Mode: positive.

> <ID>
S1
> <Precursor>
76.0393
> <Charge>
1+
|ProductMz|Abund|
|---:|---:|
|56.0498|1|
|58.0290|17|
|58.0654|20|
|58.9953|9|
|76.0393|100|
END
Ion C2H6NO2+, likely [M+H]+ of C2H5NO2; structure open. RT 2.5 min.

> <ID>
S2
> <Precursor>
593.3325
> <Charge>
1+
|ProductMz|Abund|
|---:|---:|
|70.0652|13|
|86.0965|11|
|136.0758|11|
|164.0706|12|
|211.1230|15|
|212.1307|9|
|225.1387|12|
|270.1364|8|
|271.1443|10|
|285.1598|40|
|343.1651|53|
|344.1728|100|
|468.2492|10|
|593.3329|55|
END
Ion C33H45N4O6+, likely [M+H]+ of C33H44N4O6; structure open. Likely class: Tetrapyrroles and derivatives. RT 2.5 min.
Peaks: m/z 70.0652 C4H8N+; m/z 86.0965 C5H12N+; m/z 136.0758 C8H10NO+; m/z 164.0706 C9H10NO2+; m/z 211.1230 C14H15N2+; m/z 225.1387 C15H17N2+; m/z 271.1443 C16H19N2O2+; m/z 285.1598 C17H21N2O2+; m/z 343.1651 C19H23N2O4+; m/z 344.1728 C19H24N2O4+•; m/z 468.2492 C26H34N3O5+; m/z 593.3329 C33H45N4O6+ precursor
Possible structures for C33H44N4O6 [M+H]+ (probability): CCC1=C(C)C(CC2=NC(=Cc3[nH]c(CC4NC(=O)C(C)C4CC)c(C)c3CCC(=O)O)C(CCC(=O)O)=C2C)NC1=O (in silico), p=17%; not listed, p=83%

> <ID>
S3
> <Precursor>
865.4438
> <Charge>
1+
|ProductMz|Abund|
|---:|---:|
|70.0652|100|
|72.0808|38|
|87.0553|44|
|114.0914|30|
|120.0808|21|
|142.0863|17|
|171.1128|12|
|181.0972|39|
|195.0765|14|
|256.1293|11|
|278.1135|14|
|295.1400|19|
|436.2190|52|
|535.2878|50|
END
Small ions: 171.1128 C8H15N2O2+, 142.0863 C7H12NO2+, 120.0808 C8H10N+, 114.0914 C6H12NO+, 87.0553 C3H7N2O+, 72.0808 C4H10N+, 70.0652 C4H8N+. Possible markers: 120.0808 (phenylalanine immonium), 70.0652 (proline immonium). RT 2.6 min.

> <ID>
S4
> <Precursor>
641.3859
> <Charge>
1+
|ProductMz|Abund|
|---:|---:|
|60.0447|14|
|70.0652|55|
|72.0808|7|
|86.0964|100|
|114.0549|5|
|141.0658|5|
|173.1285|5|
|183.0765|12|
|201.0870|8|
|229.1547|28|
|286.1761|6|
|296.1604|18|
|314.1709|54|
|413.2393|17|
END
Ion C30H53N6O9+, likely [M+H]+ of C30H52N6O9; structure open. RT 2.5 min.
Peaks: m/z 60.0447 C2H6NO+; m/z 70.0652 C4H8N+; m/z 72.0808 C4H10N+; m/z 86.0964 C5H12N+; m/z 114.0549 C5H8NO2+; m/z 141.0658 C6H9N2O2+; m/z 173.1285 C8H17N2O2+; m/z 183.0765 C8H11N2O3+; m/z 201.0870 C8H13N2O4+; m/z 229.1547 C11H21N2O3+; m/z 286.1761 C13H24N3O4+; m/z 296.1604 C14H22N3O4+; m/z 314.1709 C14H24N3O5+; m/z 413.2393 C19H33N4O6+

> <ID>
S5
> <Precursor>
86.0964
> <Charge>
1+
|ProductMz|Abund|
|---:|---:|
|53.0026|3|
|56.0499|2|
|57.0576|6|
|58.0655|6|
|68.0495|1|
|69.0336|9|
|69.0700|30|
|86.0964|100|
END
Ion C5H12N+, likely [M+H]+ of C5H11N; structure open. RT 2.5 min.
Peaks: m/z 56.0499 C3H6N+ (loss of C2H6); m/z 58.0655 C3H8N+ (loss of C2H4); m/z 69.0700 C5H9+ (loss of NH3); m/z 86.0964 C5H12N+ precursor
Possible structures for C5H11N [M+H]+ (probability): pentan-2-imine, CCCC(C)=N, p=5%; Piperidine, C1CCNCC1, p=5%; not listed, p=90%

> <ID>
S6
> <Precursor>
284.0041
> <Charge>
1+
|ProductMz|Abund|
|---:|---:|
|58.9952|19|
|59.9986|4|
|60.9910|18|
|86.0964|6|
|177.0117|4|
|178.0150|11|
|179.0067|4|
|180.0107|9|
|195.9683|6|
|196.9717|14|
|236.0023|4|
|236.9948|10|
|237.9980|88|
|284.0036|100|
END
Precursor loses CH2O2 to 237.9980. RT 2.4 min.

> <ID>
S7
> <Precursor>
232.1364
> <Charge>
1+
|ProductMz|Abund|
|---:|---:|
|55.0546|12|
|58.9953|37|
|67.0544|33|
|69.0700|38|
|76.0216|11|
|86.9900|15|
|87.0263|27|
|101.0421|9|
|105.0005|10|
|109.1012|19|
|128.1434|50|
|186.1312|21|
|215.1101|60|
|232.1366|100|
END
Likely 2-heptyl-1,3-thiazolidine-4-carboxylic acid, CCCCCCCC1NC(C(=O)O)CS1 (C11H21NO2S, [M+H]+). Likely class: Carboxylic acids and derivatives. RT 2.6 min.
Peaks: m/z 55.0546 C4H7+; m/z 58.9953 C2H3S+; m/z 67.0544 C5H7+; m/z 69.0700 C5H9+; m/z 76.0216 C2H6NS+; m/z 86.9900 C3H3OS+; m/z 87.0263 C4H7S+; m/z 101.0421 C5H9S+; m/z 105.0005 C3H5O2S+; m/z 109.1012 C8H13+; m/z 128.1434 C8H18N+; m/z 186.1312 C10H20NS+ (loss of CH2O2); m/z 215.1101 C11H19O2S+ (loss of NH3); m/z 232.1366 C11H22NO2S+ precursor
Possible structures for C11H21NO2S [M+H]+ (probability): 2-heptyl-1,3-thiazolidine-4-carboxylic acid, CCCCCCCC1NC(C(=O)O)CS1, p=70%; 2-heptan-3-yl-1,3-thiazolidine-4-carboxylic acid, CCCCC(CC)C1NC(C(=O)O)CS1, p=3%; not listed, p=27%

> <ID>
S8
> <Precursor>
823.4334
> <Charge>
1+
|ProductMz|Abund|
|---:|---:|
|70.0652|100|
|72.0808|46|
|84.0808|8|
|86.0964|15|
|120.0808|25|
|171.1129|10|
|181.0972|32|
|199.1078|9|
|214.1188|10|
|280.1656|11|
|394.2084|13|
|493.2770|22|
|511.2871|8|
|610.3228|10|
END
Ion C41H59N8O10+, likely [M+H]+ of C41H58N8O10; structure open. RT 2.4 min.
Peaks: m/z 70.0652 C4H8N+; m/z 72.0808 C4H10N+; m/z 84.0808 C5H10N+; m/z 86.0964 C5H12N+; m/z 120.0808 C8H10N+; m/z 171.1129 C8H15N2O2+; m/z 181.0972 C9H13N2O2+; m/z 199.1078 C9H15N2O3+; m/z 214.1188 C9H16N3O3+; m/z 280.1656 C14H22N3O3+; m/z 511.2871 C23H39N6O7+; m/z 610.3228 C32H44N5O7+

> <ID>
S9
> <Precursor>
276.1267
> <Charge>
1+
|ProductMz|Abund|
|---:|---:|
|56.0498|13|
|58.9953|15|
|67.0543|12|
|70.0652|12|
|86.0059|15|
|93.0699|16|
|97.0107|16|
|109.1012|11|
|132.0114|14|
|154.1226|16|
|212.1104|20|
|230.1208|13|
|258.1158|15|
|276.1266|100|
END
[M+H]+ of C12H21NO4S; best candidate, uncertain: 2-(7-carboxyheptyl)-1,3-thiazolidine-4-carboxylic acid, O=C(O)CCCCCCCC1NC(C(=O)O)CS1. RT 2.3 min.
Peaks: m/z 56.0498 C3H6N+; m/z 58.9953 C2H3S+; m/z 67.0543 C5H7+; m/z 70.0652 C4H8N+; m/z 86.0059 C3H4NS+; m/z 93.0699 C7H9+; m/z 97.0107 C5H5S+; m/z 109.1012 C8H13+; m/z 132.0114 C4H6NO2S+; m/z 154.1226 C9H16NO+; m/z 212.1104 C11H18NOS+ (loss of CH2O2 + H2O); m/z 230.1208 C11H20NO2S+ (loss of CH2O2); m/z 258.1158 C12H20NO3S+ (loss of H2O); m/z 276.1266 C12H22NO4S+ precursor
Possible structures for C12H21NO4S [M+H]+ (probability): 2-(7-carboxyheptyl)-1,3-thiazolidine-4-carboxylic acid, O=C(O)CCCCCCCC1NC(C(=O)O)CS1, p=69%; not listed, p=31%

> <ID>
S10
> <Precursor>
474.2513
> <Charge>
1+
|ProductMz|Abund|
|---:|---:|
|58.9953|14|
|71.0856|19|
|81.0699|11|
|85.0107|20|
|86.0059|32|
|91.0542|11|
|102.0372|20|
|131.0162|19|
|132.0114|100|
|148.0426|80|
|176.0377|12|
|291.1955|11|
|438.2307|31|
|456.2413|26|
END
Ion C23H40NO7S+, likely [M+H]+ of C23H39NO7S; structure open. Likely class: Carboxylic acids and derivatives. RT 2.5 min.
Peaks: m/z 58.9953 C2H3S+; m/z 71.0856 C5H11+; m/z 81.0699 C6H9+; m/z 85.0107 C4H5S+; m/z 86.0059 C3H4NS+; m/z 91.0542 C7H7+; m/z 102.0372 C4H8NS+; m/z 131.0162 C5H7O2S+; m/z 132.0114 C4H6NO2S+; m/z 148.0426 C5H10NO2S+; m/z 176.0377 C6H10NO3S+; m/z 291.1955 C18H27O3+; m/z 438.2307 C23H36NO5S+ (loss of 2 H2O); m/z 456.2413 C23H38NO6S+ (loss of H2O)

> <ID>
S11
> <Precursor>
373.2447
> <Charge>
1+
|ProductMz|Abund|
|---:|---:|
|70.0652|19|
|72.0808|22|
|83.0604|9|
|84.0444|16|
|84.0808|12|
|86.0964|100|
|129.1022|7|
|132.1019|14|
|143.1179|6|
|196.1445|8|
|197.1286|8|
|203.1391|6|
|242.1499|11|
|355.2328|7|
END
Tentatively Gln-Leu-Ile, CCC(C)C(NC(=O)C(CC(C)C)NC(=O)C(N)CCC(N)=O)C(=O)O or a related isomer (C17H32N4O5, [M+H]+). RT 2.3 min.
Peaks: m/z 70.0652 C4H8N+; m/z 72.0808 C4H10N+; m/z 83.0604 C4H7N2+; m/z 84.0444 C4H6NO+; m/z 84.0808 C5H10N+; m/z 86.0964 C5H12N+; m/z 129.1022 C6H13N2O+; m/z 132.1019 C6H14NO2+; m/z 143.1179 C7H15N2O+; m/z 196.1445 C10H18N3O+; m/z 197.1286 C10H17N2O2+; m/z 203.1391 C9H19N2O3+; m/z 242.1499 C11H20N3O3+; m/z 355.2328 C17H31N4O4+ (loss of H2O)
Possible structures for C17H32N4O5 [M+H]+ (probability): Gln-Ile-Leu, CCC(C)C(NC(=O)C(N)CCC(N)=O)C(=O)NC(CC(C)C)C(=O)O, p=8%; Gln-Leu-Ile, CCC(C)C(NC(=O)C(CC(C)C)NC(=O)C(N)CCC(N)=O)C(=O)O, p=5%; Gln-Leu-Leu, CC(C)CC(NC(=O)C(CC(C)C)NC(=O)C(N)CCC(N)=O)C(=O)O, p=5%; not listed, p=82%

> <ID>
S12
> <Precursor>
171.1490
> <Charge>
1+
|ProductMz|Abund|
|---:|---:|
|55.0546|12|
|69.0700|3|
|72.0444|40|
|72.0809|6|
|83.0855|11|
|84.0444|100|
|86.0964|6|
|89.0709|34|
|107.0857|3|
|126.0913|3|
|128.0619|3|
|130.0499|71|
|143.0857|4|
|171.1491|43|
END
Tentative composition C9H19N2O+. RT 2.5 min.
Peaks: m/z 55.0546 C4H7+; m/z 72.0444 C3H6NO+ (loss of C6H13N); m/z 72.0809 C4H10N+ (loss of C5H9NO); m/z 83.0855 C6H11+ (loss of C3H8N2O); m/z 84.0444 C4H6NO+ (loss of C5H13N); m/z 86.0964 C5H12N+ (loss of C4H7NO); m/z 89.0709 C3H9N2O+ (loss of C6H10); m/z 171.1491 C9H19N2O+ precursor

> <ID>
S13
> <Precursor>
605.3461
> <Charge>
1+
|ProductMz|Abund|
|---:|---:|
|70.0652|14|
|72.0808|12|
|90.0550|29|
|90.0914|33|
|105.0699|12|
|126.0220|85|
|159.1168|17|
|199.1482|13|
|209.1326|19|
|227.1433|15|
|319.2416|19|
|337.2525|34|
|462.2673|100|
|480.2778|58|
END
Tentative composition C29H53N2O9S+. RT 2.5 min.
Peaks: m/z 70.0652 C4H8N+; m/z 72.0808 C4H10N+; m/z 90.0550 C3H8NO2+; m/z 90.0914 C4H12NO+; m/z 105.0699 C8H9+; m/z 126.0220 C2H8NO3S+; m/z 159.1168 C12H15+; m/z 199.1482 C15H19+; m/z 227.1433 C16H19O+; m/z 337.2525 C16H37N2O3S+; m/z 462.2673 C26H40NO4S+; m/z 480.2778 C26H42NO5S+

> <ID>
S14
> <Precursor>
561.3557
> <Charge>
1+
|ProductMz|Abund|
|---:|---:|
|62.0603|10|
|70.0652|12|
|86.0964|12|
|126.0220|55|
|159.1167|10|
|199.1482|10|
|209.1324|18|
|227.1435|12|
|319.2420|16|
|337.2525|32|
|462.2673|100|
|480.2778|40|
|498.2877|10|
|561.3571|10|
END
Tentative composition C28H53N2O7S+. RT 2.5 min.
Peaks: m/z 62.0603 C2H8NO+; m/z 70.0652 C4H8N+; m/z 86.0964 C5H12N+; m/z 126.0220 C2H8NO3S+; m/z 159.1167 C12H15+; m/z 199.1482 C15H19+; m/z 227.1435 C16H19O+; m/z 319.2420 C16H35N2O2S+; m/z 337.2525 C16H37N2O3S+; m/z 462.2673 C26H40NO4S+ (loss of C2H13NO3); m/z 480.2778 C26H42NO5S+ (loss of C2H11NO2); m/z 498.2877 C26H44NO6S+ (loss of C2H9NO); m/z 561.3571 C28H53N2O7S+ precursor

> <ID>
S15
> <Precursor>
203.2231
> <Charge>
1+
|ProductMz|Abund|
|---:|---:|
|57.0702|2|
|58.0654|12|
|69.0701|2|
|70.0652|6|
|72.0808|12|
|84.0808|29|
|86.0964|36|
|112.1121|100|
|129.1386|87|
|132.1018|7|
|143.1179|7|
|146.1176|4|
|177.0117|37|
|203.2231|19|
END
Composition C10H27N4+; not identified further. Likely class: Organonitrogen compounds. RT 2.4 min.
Peaks: m/z 58.0654 C3H8N+; m/z 70.0652 C4H8N+; m/z 72.0808 C4H10N+; m/z 84.0808 C5H10N+; m/z 86.0964 C5H12N+; m/z 129.1386 C7H17N2+ (loss of C3H10N2); m/z 203.2231 C10H27N4+ precursor

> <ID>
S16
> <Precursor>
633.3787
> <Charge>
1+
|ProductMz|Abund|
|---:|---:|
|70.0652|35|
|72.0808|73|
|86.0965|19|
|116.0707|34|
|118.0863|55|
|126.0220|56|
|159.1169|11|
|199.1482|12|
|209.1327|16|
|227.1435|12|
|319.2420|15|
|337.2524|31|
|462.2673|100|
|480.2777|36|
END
Tentative composition C31H57N2O9S+. RT 2.5 min.
Peaks: m/z 70.0652 C4H8N+; m/z 72.0808 C4H10N+; m/z 86.0965 C5H12N+; m/z 116.0707 C5H10NO2+; m/z 118.0863 C5H12NO2+; m/z 126.0220 C2H8NO3S+; m/z 159.1169 C12H15+; m/z 199.1482 C15H19+; m/z 227.1435 C16H19O+

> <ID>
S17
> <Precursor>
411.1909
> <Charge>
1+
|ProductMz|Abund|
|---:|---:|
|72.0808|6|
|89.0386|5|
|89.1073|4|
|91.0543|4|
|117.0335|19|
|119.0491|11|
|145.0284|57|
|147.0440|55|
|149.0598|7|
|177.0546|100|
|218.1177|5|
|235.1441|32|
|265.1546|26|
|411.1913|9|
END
Likely COc1cc(C=CC(=O)NCCCCNC(=O)C=Cc2ccc(O)cc2)ccc1O (C23H26N2O5, [M+H]+). Likely class: Cinnamic acids and derivatives. RT 2.5 min.
Peaks: m/z 72.0808 C4H10N+; m/z 89.0386 C7H5+; m/z 117.0335 C8H5O+; m/z 119.0491 C8H7O+; m/z 145.0284 C9H5O2+; m/z 147.0440 C9H7O2+ coumaroyl acylium; m/z 149.0598 C9H9O2+; m/z 177.0546 C10H9O3+ feruloyl acylium; m/z 218.1177 C13H16NO2+; m/z 235.1441 C13H19N2O2+; m/z 265.1546 C14H21N2O3+; m/z 411.1913 C23H27N2O5+ precursor
Possible structures for C23H26N2O5 [M+H]+ (probability): COc1cc(C=CC(=O)NCCCCNC(=O)C=Cc2ccc(O)cc2)ccc1O, p=73%; Coumaroyl feruloylputrescine, COc1cc(C=CC(=O)N(CCCCN)C(=O)C=Cc2ccc(O)cc2)ccc1O, p=4%; not listed, p=23%

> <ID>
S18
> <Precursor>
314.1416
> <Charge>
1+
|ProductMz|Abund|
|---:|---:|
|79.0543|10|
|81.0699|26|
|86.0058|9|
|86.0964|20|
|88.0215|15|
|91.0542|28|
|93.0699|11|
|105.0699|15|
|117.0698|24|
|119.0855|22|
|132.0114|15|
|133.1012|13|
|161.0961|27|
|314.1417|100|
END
Candidate ion formulas, none certain: C15H24NO4S+ (93% of fragment height). The first would be C15H23NO4S as [M+H]+. Under C15H24NO4S+: fragments: 161.0961 C11H13O+, 133.1012 C10H13+, 132.0114 C4H6NO2S+, 119.0855 C9H11+, 117.0698 C9H9+, 105.0699 C8H9+, 93.0699 C7H9+, 91.0542 C7H7+, 88.0215 C3H6NS+, 86.0964 C5H12N+, 86.0058 C3H4NS+, 81.0699 C6H9+, 79.0543 C6H7+. RT 2.5 min.

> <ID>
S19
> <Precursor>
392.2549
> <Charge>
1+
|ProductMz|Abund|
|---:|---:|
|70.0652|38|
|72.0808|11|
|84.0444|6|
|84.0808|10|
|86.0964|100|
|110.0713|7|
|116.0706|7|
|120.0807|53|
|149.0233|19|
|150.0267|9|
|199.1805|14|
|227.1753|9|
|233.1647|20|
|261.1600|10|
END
Tentatively Leu-Phe-Ile, CCC(C)C(NC(=O)C(Cc1ccccc1)NC(=O)C(N)CC(C)C)C(=O)O or a related isomer (C21H33N3O4, [M+H]+). RT 2.4 min.
Peaks: m/z 70.0652 C4H8N+; m/z 72.0808 C4H10N+; m/z 84.0444 C4H6NO+; m/z 84.0808 C5H10N+; m/z 86.0964 C5H12N+; m/z 110.0713 C5H8N3+; m/z 116.0706 C5H10NO2+; m/z 120.0807 C8H10N+; m/z 149.0233 C8H5O3+; m/z 199.1805 C11H23N2O+; m/z 227.1753 C12H23N2O2+; m/z 233.1647 C14H21N2O+; m/z 261.1600 C15H21N2O2+
Possible structures for C21H33N3O4 [M+H]+ (probability): Ile-Phe-Ile, CCC(C)C(N)C(=O)NC(Cc1ccccc1)C(=O)NC(C(=O)O)C(C)CC, p=9%; Leu-Phe-Ile, CCC(C)C(NC(=O)C(Cc1ccccc1)NC(=O)C(N)CC(C)C)C(=O)O, p=7%; Leu-Phe-Leu, CC(C)CC(N)C(=O)NC(Cc1ccccc1)C(=O)NC(CC(C)C)C(=O)O, p=5%; Ile-Phe-Leu, CCC(C)C(N)C(=O)NC(Cc1ccccc1)C(=O)NC(CC(C)C)C(=O)O, p=3%; not listed, p=76%

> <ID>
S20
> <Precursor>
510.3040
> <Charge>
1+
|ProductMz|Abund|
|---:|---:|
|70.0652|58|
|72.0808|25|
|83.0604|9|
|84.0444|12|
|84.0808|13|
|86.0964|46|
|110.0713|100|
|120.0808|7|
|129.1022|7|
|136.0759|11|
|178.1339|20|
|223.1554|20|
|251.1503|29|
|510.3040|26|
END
Ion C23H40N7O6+, likely [M+H]+ of C23H39N7O6; structure open. RT 2.2 min.
Peaks: m/z 70.0652 C4H8N+; m/z 72.0808 C4H10N+; m/z 83.0604 C4H7N2+; m/z 84.0444 C4H6NO+; m/z 84.0808 C5H10N+; m/z 86.0964 C5H12N+; m/z 110.0713 C5H8N3+; m/z 120.0808 C8H10N+; m/z 129.1022 C6H13N2O+; m/z 136.0759 C8H10NO+; m/z 178.1339 C10H16N3+; m/z 223.1554 C11H19N4O+; m/z 251.1503 C12H19N4O2+; m/z 510.3040 C23H40N7O6+ precursor

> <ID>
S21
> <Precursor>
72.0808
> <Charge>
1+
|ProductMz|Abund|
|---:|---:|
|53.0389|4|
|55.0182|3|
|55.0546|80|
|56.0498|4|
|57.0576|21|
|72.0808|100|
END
Composition C4H10N+; not identified further. Possibly formed in the source. RT 2.5 min.
Peaks: m/z 55.0546 C4H7+ (loss of NH3); m/z 56.0498 C3H6N+ (loss of CH4); m/z 72.0808 C4H10N+ precursor

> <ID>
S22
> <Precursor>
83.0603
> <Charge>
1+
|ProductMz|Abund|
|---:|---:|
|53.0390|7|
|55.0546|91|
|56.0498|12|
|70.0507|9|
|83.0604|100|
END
Ion C4H7N2+, likely [M+H]+ of C4H6N2; structure open. RT 2.5 min.

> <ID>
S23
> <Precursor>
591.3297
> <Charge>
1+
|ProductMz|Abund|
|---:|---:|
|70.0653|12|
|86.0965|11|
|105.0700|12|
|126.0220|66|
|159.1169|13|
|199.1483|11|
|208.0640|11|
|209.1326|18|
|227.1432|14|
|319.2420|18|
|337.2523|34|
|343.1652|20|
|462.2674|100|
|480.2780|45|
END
Small ions: 159.1169 C12H15+, 105.0700 C8H9+, 86.0965 C5H12N+, 70.0653 C4H8N+. RT 2.6 min.

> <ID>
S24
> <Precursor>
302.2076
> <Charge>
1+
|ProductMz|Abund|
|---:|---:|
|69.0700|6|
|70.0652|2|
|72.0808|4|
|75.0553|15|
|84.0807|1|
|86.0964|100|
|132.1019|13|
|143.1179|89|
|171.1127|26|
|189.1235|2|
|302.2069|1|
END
Tentatively Gly-Leu-Ile, CCC(C)C(NC(=O)C(CC(C)C)NC(=O)CN)C(=O)O or a related isomer (C14H27N3O4, [M+H]+). RT 2.3 min.
Peaks: m/z 69.0700 C5H9+; m/z 75.0553 C2H7N2O+; m/z 86.0964 C5H12N+; m/z 132.1019 C6H14NO2+; m/z 143.1179 C7H15N2O+; m/z 171.1127 C8H15N2O2+; m/z 302.2069 C14H28N3O4+ precursor
Possible structures for C14H27N3O4 [M+H]+ (probability): Gly-Ile-Ile, CCC(C)C(NC(=O)C(NC(=O)CN)C(C)CC)C(=O)O, p=17%; Gly-Leu-Ile, CCC(C)C(NC(=O)C(CC(C)C)NC(=O)CN)C(=O)O, p=5%; Gly-Ile-Leu, CCC(C)C(NC(=O)CN)C(=O)NC(CC(C)C)C(=O)O, p=4%; not listed, p=74%

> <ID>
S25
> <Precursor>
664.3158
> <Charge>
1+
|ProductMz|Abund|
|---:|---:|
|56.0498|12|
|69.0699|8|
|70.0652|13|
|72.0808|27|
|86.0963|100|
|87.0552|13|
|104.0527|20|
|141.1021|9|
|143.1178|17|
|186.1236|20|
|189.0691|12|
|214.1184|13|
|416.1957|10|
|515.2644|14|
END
Ion C27H50N7O8S2+, likely [M+H]+ of C27H49N7O8S2; structure open. Likely class: Carboxylic acids and derivatives. RT 2.3 min.
Peaks: m/z 56.0498 C3H6N+; m/z 69.0699 C5H9+; m/z 70.0652 C4H8N+; m/z 72.0808 C4H10N+; m/z 86.0963 C5H12N+; m/z 87.0552 C3H7N2O+; m/z 104.0527 C4H10NS+; m/z 141.1021 C7H13N2O+; m/z 143.1178 C7H15N2O+; m/z 186.1236 C8H16N3O2+; m/z 214.1184 C9H16N3O3+; m/z 416.1957 C17H30N5O5S+; m/z 515.2644 C22H39N6O6S+
Possible structures for C27H49N7O8S2 [M+H]+ (probability): CCC(C)C(NC(=O)CNC(=O)C(N)CCSC)C(=O)NC(CC(N)=O)C(=O)NC(C(=O)NC(CCSC)C(=O)O)C(C)C (in silico), p=12%; not listed, p=88%

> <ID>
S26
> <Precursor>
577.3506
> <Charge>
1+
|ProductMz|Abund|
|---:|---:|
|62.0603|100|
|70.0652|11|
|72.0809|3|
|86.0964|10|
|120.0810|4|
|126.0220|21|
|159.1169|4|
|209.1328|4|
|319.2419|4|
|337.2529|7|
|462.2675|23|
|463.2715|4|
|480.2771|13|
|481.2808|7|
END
Small ions: 86.0964 C5H12N+, 70.0652 C4H8N+, 62.0603 C2H8NO+. RT 2.5 min.

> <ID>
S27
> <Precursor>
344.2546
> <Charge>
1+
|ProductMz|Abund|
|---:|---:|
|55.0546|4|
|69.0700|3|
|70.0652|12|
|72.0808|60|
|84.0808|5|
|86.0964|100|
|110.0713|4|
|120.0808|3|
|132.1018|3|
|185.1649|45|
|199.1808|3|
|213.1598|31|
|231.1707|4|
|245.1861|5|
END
Tentatively Val-Leu-Ile, CCC(C)C(NC(=O)C(CC(C)C)NC(=O)C(N)C(C)C)C(=O)O or a related isomer (C17H33N3O4, [M+H]+). Likely class: Polypeptides. RT 2.3 min.
Peaks: m/z 70.0652 C4H8N+; m/z 72.0808 C4H10N+; m/z 84.0808 C5H10N+; m/z 86.0964 C5H12N+; m/z 185.1649 C10H21N2O+; m/z 213.1598 C11H21N2O2+; m/z 245.1861 C12H25N2O3+ (loss of C5H9NO)
Possible structures for C17H33N3O4 [M+H]+ (probability): Val-Ile-Ile, CCC(C)C(NC(=O)C(NC(=O)C(N)C(C)C)C(C)CC)C(=O)O, p=6%; Val-Ile-Leu, CCC(C)C(NC(=O)C(N)C(C)C)C(=O)NC(CC(C)C)C(=O)O, p=4%; Val-Leu-Ile, CCC(C)C(NC(=O)C(CC(C)C)NC(=O)C(N)C(C)C)C(=O)O, p=3%; not listed, p=87%

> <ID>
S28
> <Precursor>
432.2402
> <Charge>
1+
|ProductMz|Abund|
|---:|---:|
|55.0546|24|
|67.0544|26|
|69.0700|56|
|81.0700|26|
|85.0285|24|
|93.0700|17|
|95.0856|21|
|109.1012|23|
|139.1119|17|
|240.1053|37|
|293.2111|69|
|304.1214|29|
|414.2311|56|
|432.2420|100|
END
Tentative composition C21H38NO6S+. Another ion of the same compound would help confirm this. RT 2.5 min.
Peaks: m/z 55.0546 C4H7+; m/z 67.0544 C5H7+; m/z 69.0700 C5H9+; m/z 81.0700 C6H9+; m/z 85.0285 C4H5O2+; m/z 93.0700 C7H9+; m/z 95.0856 C7H11+; m/z 109.1012 C8H13+; m/z 139.1119 C9H15O+; m/z 240.1053 C12H18NO2S+; m/z 293.2111 C18H29O3+; m/z 304.1214 C13H22NO5S+; m/z 414.2311 C21H36NO5S+ (loss of H2O); m/z 432.2420 C21H38NO6S+ precursor

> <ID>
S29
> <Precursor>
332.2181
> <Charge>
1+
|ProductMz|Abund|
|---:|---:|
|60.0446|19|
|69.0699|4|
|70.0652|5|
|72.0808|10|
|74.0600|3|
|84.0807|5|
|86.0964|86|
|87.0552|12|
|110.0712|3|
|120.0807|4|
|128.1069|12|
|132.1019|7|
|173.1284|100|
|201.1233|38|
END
Tentatively Ser-Ile-Leu, CCC(C)C(NC(=O)C(N)CO)C(=O)NC(CC(C)C)C(=O)O or a related isomer (C15H29N3O5, [M+H]+). Likely class: Carboxylic acids and derivatives. RT 2.3 min.
Peaks: m/z 60.0446 C2H6NO+; m/z 70.0652 C4H8N+; m/z 72.0808 C4H10N+; m/z 84.0807 C5H10N+; m/z 86.0964 C5H12N+; m/z 87.0552 C3H7N2O+; m/z 120.0807 C8H10N+; m/z 128.1069 C7H14NO+; m/z 132.1019 C6H14NO2+; m/z 173.1284 C8H17N2O2+; m/z 201.1233 C9H17N2O3+
Possible structures for C15H29N3O5 [M+H]+ (probability): Ser-Ile-Ile, CCC(C)C(NC(=O)C(NC(=O)C(N)CO)C(C)CC)C(=O)O, p=16%; Ser-Ile-Leu, CCC(C)C(NC(=O)C(N)CO)C(=O)NC(CC(C)C)C(=O)O, p=10%; Ser-Leu-Leu, CC(C)CC(NC(=O)C(CC(C)C)NC(=O)C(N)CO)C(=O)O, p=4%; Ser-Leu-Ile, CCC(C)C(NC(=O)C(CC(C)C)NC(=O)C(N)CO)C(=O)O, p=4%; not listed, p=66%

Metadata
Organism or sample type: Mus musculus
Mass spectrometer: Q Exactive
Study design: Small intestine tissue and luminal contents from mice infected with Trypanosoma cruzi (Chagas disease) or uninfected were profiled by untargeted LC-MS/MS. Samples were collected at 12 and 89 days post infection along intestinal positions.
Run details: distance from anus: 25 cm; time: 89 days post infection; treatment: uninfected control; method: C8 reverse phase, positive mode, Q Exactive ddMS2; setting: jejunum; material: small intestine tissue; health: healthy
Project: Mice GIMap Small-Intestine Positive
